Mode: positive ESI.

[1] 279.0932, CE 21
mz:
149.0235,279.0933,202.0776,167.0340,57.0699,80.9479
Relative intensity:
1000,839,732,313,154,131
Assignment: Ion formula probably C18H16OP+. This spectrum alone may not be enough to confirm it. The spectrum may be mixed. Elutes at 24.4 min.

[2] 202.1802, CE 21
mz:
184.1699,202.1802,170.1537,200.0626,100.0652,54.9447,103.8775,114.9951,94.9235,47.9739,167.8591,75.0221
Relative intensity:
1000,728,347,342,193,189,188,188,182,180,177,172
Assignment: Ion C11H24NO2+, likely [M+H]+ of C11H23NO2; structure open. Elutes at 24.4 min.

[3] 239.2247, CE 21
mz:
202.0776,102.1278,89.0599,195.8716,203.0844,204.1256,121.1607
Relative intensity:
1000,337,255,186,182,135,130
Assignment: No confident match or formula. The spectrum may be mixed. Elutes at 24.4 min.

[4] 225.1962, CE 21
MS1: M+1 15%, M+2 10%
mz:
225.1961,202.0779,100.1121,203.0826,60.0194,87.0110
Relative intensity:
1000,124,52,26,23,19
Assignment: Composition C13H25N2O+; not identified further. A better scan would help confirm this. Elutes at 24.4 min.

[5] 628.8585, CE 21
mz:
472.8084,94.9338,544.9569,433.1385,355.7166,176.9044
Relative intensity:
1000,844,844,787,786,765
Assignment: Reads as inorganic or metal-containing ion. Elutes at 24.4 min.

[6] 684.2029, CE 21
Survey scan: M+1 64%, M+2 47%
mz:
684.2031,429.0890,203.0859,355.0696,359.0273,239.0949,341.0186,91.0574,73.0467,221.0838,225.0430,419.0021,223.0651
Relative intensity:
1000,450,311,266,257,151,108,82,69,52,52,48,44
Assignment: Reads as siloxane background ion. Elutes at 24.5 min.

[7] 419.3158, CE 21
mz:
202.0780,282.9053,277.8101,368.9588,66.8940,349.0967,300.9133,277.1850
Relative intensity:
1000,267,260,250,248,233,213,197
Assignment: Ion formula probably C26H43O4+. A better scan would help confirm this. Some main peaks are unassigned, so the spectrum may be mixed. The spectrum may be mixed. Elutes at 24.4 min.

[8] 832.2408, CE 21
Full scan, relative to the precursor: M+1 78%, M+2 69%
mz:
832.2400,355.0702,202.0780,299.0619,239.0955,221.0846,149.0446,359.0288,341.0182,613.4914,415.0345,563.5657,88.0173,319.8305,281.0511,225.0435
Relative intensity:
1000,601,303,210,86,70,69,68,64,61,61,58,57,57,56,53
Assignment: Reads as siloxane background ion. Elutes at 24.4 min.

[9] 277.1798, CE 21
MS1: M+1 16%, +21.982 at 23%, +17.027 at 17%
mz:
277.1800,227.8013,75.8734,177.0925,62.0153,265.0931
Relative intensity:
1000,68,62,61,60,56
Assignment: Ion formula probably C17H25O3+. Elutes at 24.4 min.

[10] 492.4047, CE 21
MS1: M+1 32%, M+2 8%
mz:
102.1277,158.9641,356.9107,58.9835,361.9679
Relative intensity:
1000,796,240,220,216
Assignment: Ion formula probably C30H54NO4+. Some main peaks are unassigned, so the spectrum may be mixed. Elutes at 24.5 min.

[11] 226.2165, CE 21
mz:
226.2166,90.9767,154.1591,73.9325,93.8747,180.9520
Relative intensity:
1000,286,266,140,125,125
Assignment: Ion formula probably C14H28NO+. A better scan would help confirm this. The spectrum may be mixed. Elutes at 24.4 min.

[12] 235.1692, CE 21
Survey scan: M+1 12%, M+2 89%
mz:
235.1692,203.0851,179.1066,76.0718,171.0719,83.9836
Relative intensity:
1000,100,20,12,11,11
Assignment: Ion formula probably C15H23O2+. A better scan would help confirm this. Elutes at 24.4 min.

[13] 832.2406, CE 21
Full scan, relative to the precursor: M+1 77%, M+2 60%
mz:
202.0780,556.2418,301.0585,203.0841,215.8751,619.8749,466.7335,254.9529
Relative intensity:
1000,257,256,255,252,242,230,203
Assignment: Reads as siloxane background ion. A better scan would help confirm this. Elutes at 24.4 min.

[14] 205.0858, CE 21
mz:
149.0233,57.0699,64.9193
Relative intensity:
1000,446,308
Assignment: Composition C12H13O3+; not identified further. Elutes at 24.4 min.
Possible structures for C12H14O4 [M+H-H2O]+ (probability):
- Monobutyl phthalate, CCCCOC(=O)c1ccccc1C(=O)O: 0.30
- something else: 0.70
Fragment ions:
- m/z 149.0233 C8H5O3+ (loss of C4H8)
- m/z 57.0699 C4H9+

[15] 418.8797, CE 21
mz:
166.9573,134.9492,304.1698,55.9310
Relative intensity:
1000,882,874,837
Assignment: Reads as inorganic or metal-containing ion. Elutes at 24.4 min.

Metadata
Species: Homo sapiens; human cytomegalovirus
Instrument: Thermo Orbitrap Exploris 240
Preparation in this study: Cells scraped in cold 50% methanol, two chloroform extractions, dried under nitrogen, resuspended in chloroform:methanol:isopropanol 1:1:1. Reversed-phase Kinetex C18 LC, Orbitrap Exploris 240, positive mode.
Method: positive mode, reversed phase C18
Time: 72 hours post infection
Treatment: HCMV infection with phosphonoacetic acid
Material: cultured primary fibroblast cells
Dose: 100 ug/mL
Strain: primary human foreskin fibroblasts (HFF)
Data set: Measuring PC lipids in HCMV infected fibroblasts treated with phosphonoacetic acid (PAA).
